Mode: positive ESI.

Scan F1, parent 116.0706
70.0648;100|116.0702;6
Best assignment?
Precursor loses CH2O2 to 70.0648. [M+H]+ of C5H9NO2, probably Proline, O=C(O)C1CCCN1. This scan alone may not settle the call. (p = 0.75). RT 450 s. CE 35.
Chance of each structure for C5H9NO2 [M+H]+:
- Proline, O=C(O)C1CCCN1: 0.75
- none of these: 0.25

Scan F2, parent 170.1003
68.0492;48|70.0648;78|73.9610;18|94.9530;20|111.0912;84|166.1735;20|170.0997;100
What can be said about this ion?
Fragments with one fitting formula: 70.0648 C4H8N+, 68.0492 C4H6N+. RT 449 s. CE 35.

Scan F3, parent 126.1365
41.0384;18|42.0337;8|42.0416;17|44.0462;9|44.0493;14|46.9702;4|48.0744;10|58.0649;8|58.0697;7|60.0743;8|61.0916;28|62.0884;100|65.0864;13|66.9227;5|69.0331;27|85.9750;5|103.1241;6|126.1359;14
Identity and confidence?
Not annotated. RT 450 s. CE 35.

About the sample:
Organism: Homo sapiens
Mass spectrometer: Thermo Orbitrap Fusion Lumos Tribrid
Material: bone marrow serum
Treatment: CD19 CAR T cell therapy
Clinical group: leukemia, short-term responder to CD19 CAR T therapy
Time: day 28 after CAR T infusion
Method: HILIC positive
Sample metadata: outcome: Short term responders
Data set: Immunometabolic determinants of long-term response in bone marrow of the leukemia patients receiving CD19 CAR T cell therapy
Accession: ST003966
